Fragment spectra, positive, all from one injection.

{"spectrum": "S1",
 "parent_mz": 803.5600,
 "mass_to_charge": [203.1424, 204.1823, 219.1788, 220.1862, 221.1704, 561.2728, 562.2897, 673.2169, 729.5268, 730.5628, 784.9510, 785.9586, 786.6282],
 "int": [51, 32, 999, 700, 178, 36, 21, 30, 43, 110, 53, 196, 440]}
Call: Ion formula probably C48H73N4O6+. What was isolated is the M+2 isotope of that ion. Retention 14.4 min.

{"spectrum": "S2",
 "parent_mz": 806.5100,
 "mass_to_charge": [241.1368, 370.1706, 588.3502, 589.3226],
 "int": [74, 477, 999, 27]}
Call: Ion formula probably C48H69N3NaO6+. This scan alone may not settle the call. Retention 14.4 min.

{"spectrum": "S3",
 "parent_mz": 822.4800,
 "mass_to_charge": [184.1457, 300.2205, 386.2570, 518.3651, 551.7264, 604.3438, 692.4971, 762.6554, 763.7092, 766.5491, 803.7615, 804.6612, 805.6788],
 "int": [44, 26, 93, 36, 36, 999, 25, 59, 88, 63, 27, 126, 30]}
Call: [M+K]+ of C48H69N3O6; a weak lead is Irganox 3114, CC(C)(C)c1cc(Cn2c(=O)n(Cc3cc(C(C)(C)C)c(O)c(C(C)(C)C)c3)c(=O)n(Cc3cc(C(C)(C)C)c(O)c(C(C)(C)C)c3)c2=O)cc(C(C)(C)C)c1O or something close to it. This ion alone may not settle the call. Estimated probability 0.52. Retention 14.4 min.
Peak assignments: 184.1457 C9H18N3O+; 386.2570 C21H37KN3O+

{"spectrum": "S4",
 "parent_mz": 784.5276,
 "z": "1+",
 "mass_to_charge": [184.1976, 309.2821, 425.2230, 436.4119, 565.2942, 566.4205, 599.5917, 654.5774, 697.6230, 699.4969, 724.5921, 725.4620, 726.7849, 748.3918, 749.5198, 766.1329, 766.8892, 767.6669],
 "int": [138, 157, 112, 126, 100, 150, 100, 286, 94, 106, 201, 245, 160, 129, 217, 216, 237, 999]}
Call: Ion formula probably C46H75NO7P+. This scan alone may not settle the call. Some main peaks are unassigned, so the spectrum may be mixed. Retention 14.5 min.

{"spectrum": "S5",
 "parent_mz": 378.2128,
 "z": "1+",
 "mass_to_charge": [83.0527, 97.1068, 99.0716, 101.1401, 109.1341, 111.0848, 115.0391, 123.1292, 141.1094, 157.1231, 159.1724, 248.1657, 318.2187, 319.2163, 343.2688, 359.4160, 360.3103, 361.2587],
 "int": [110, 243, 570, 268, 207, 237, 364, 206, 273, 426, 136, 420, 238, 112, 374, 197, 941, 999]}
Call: Low-mass fragments fit 157.1231 C9H17O2+, 115.0391 C5H7O3+. Formula: undetermined. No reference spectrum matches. Retention 14.6 min.

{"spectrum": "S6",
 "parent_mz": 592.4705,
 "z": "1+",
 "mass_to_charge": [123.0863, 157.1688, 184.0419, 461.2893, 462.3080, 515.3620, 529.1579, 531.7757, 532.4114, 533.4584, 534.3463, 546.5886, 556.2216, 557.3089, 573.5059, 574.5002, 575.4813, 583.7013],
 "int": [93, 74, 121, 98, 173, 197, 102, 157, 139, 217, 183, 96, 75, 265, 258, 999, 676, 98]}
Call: The ion is C32H67NO6P+. This scan alone may not settle the call. Retention 14.6 min.

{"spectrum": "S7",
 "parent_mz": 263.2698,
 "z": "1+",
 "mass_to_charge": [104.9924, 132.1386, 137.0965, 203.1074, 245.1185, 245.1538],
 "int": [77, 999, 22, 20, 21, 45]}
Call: Ion formula probably C14H35N2O2+. Estimated probability 0.74. Retention 14.8 min.
Peak assignments: 132.1386 C7H18NO+ (loss of C7H17NO)

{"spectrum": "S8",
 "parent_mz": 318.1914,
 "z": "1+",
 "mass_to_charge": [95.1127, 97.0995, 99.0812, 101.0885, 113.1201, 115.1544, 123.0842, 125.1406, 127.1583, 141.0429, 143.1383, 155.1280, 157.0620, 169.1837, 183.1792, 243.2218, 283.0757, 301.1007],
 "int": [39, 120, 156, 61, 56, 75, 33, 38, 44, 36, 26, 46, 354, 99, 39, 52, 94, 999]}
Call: The ion is C15H28NO6+. This scan alone may not settle the call. Some main peaks are unassigned, so the spectrum may be mixed. Retention 14.9 min.

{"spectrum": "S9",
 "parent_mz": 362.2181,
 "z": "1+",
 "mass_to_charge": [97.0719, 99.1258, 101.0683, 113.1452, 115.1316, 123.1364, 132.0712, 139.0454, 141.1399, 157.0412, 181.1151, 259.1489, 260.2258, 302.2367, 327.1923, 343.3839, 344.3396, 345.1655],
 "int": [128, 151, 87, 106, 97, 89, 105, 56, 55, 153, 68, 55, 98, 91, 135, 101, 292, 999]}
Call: The ion is C17H32NO7+. This scan alone may not settle the call. Some main peaks are unassigned, so the spectrum may be mixed. Retention 14.9 min.

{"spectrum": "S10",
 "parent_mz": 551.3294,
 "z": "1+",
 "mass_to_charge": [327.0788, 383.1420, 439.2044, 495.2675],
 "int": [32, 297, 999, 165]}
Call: Tentatively bis(2,4-ditert-butylphenyl) phenyl phosphate, CC(C)(C)c1ccc(OP(=O)(Oc2ccccc2)Oc2ccc(C(C)(C)C)cc2C(C)(C)C)c(C(C)(C)C)c1 (C34H47O4P, [M+H]+). Likely class: Organic phosphoric acids and derivatives. Estimated probability 0.55. Retention 15.1 min.
Ranked candidates for C34H47O4P [M+H]+: bis(2,4-ditert-butylphenyl) phenyl phosphate, CC(C)(C)c1ccc(OP(=O)(Oc2ccccc2)Oc2ccc(C(C)(C)C)cc2C(C)(C)C)c(C(C)(C)C)c1: 55%; something else: 45%
Peak assignments: 383.1420 C22H24O4P+ (loss of C12H24); 439.2044 C26H32O4P+ (loss of C8H16); 495.2675 C30H40O4P+ (loss of C4H8)

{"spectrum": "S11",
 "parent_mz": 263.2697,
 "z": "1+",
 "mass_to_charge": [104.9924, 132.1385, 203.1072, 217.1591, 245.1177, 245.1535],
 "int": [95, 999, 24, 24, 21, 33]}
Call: Ion formula probably C14H35N2O2+. Estimated probability 0.74. Retention 15.3 min.
Peak assignments: 132.1385 C7H18NO+ (loss of C7H17NO)

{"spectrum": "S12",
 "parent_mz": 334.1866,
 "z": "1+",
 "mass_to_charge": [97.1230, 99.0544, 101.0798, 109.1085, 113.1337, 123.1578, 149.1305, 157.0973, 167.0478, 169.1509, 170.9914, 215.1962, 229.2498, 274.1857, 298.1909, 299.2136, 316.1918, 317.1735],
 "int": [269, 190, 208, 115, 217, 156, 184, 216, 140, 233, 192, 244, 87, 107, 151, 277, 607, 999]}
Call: Ion formula probably C15H28NO7+. This scan alone may not settle the call. Some main peaks are unassigned, so the spectrum may be mixed. Retention 15.4 min.

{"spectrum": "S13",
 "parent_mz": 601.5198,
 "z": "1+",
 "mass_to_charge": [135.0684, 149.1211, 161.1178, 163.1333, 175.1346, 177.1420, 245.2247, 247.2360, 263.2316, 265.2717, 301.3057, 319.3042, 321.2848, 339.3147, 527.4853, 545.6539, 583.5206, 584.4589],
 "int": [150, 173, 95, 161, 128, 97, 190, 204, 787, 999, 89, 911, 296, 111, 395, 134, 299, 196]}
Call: Ion formula probably C39H69O4+. Retention 15.4 min.

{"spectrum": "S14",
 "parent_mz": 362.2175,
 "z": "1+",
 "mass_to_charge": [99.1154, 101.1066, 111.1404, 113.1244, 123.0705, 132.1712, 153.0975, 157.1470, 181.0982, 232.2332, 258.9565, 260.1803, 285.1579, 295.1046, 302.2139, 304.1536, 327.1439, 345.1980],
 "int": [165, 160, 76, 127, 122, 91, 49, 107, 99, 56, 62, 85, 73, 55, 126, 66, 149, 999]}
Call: The ion is C17H32NO7+. This scan alone may not settle the call. Some main peaks are unassigned, so the spectrum may be mixed. Retention 15.6 min.

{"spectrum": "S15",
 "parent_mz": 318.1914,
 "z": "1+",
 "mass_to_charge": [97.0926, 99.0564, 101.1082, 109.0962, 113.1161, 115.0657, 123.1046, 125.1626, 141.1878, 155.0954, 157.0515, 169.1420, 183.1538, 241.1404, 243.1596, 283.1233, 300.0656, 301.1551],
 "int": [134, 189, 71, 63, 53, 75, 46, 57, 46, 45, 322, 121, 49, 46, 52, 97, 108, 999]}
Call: The ion is C15H28NO6+. This scan alone may not settle the call. Some main peaks are unassigned, so the spectrum may be mixed. Retention 15.7 min.

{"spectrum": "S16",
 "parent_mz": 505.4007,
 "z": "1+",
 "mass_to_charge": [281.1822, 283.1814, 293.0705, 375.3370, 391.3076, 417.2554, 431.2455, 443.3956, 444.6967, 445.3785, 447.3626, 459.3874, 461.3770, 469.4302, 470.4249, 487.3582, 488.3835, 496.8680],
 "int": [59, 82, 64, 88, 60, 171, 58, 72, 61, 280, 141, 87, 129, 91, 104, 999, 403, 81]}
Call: Ion formula probably C30H53N2O4+. This scan alone may not settle the call. Retention 15.8 min.

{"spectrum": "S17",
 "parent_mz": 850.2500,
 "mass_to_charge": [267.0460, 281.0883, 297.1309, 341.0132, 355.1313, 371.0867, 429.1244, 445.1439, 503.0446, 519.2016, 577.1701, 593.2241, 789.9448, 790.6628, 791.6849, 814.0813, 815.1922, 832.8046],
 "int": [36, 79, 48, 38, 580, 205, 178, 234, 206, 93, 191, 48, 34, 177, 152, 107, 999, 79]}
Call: Likely siloxane background ion. This scan alone may not settle the call. Estimated probability 0.93. Retention 15.8 min.

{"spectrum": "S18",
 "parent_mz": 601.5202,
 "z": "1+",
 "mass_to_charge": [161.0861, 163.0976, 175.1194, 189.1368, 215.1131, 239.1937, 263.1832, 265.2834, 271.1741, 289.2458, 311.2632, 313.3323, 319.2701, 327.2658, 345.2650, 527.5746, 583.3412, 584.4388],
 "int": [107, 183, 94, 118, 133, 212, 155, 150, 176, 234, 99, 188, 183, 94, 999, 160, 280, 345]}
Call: The ion is C39H69O4+. This scan alone may not settle the call. Retention 15.9 min.

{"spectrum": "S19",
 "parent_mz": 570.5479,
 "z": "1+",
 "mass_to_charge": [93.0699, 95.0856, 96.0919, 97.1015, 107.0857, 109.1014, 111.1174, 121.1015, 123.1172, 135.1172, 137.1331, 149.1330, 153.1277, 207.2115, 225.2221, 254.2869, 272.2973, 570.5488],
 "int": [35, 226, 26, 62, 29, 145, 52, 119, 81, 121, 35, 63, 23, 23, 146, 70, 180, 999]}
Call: Low-mass fragments fit 153.1277 C10H17O+, 149.1330 C11H17+, 137.1331 C10H17+, 135.1172 C10H15+, 123.1172 C9H15+, 121.1015 C9H13+, 111.1174 C8H15+, 109.1014 C8H13+, 107.0857 C8H11+, 97.1015 C7H13+, 95.0856 C7H11+, 93.0699 C7H9+. Formula: undetermined. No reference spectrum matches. Retention 15.9 min.

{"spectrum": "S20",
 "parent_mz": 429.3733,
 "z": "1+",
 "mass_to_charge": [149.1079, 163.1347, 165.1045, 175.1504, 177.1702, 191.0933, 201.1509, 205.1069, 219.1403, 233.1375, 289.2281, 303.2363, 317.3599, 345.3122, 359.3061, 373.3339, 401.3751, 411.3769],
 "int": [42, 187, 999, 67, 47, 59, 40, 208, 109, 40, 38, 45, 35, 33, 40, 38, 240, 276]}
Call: The ion is C29H49O2+. This scan alone may not settle the call. Some main peaks are unassigned, so the spectrum may be mixed. Retention 15.9 min.

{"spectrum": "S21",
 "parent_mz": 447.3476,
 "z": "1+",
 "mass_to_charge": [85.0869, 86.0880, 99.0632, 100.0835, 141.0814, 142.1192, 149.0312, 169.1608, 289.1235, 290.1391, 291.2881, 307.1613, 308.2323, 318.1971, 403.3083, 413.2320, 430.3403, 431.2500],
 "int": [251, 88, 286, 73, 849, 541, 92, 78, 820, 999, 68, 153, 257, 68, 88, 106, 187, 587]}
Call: Ion formula probably C28H47O4+. This scan alone may not settle the call. Some main peaks are unassigned, so the spectrum may be mixed. Retention 16.0 min.

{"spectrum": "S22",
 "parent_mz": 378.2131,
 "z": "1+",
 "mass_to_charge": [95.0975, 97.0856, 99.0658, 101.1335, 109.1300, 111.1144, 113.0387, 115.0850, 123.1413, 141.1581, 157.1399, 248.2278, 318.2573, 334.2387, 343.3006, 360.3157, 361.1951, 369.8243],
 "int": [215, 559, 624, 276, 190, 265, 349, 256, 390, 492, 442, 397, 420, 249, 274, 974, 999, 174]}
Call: Low-mass fragments fit 113.0387 C9H5+. Formula: undetermined. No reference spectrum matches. Retention 16.0 min.

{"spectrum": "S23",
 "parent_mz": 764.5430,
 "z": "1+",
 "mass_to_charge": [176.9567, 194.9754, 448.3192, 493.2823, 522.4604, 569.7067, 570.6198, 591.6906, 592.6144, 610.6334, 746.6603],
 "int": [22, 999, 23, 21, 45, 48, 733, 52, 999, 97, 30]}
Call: Ion formula probably C40H79NO10P+. This scan alone may not settle the call. Some main peaks are unassigned, so the spectrum may be mixed. Retention 16.1 min.

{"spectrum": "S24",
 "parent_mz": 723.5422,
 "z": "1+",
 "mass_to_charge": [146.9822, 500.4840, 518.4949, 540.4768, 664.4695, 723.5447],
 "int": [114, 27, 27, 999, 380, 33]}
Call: A weak lead: SM 34:2;O2, C39H77N2O6P, [M+Na]+. Estimated probability 0.55. Retention 16.4 min.
Peak assignments: 146.9822 C2H5NaO4P+; 664.4695 C36H68NNaO6P+ (loss of C3H9N); 723.5447 C39H77N2NaO6P+ precursor

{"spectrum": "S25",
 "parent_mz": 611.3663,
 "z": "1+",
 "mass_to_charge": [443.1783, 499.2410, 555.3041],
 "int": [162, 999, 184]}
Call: Ion formula probably C40H52O3P+. Estimated probability 0.66. Retention 16.5 min.
Ranked candidates for C40H51O3P [M+H]+: CC(C)(C)c1ccc(OP(Oc2ccc(-c3ccccc3)cc2)Oc2ccc(C(C)(C)C)cc2C(C)(C)C)c(C(C)(C)C)c1 (in silico): 10%; something else: 90%
Peak assignments: 443.1783 C28H28O3P+ (loss of C12H24); 499.2410 C32H36O3P+ (loss of C8H16); 555.3041 C36H44O3P+ (loss of C4H8)

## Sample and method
Instrument: LTQ Velos ETD
Method: LC-MS/MS lipidomics, positive mode
Run type: pooled QC
Data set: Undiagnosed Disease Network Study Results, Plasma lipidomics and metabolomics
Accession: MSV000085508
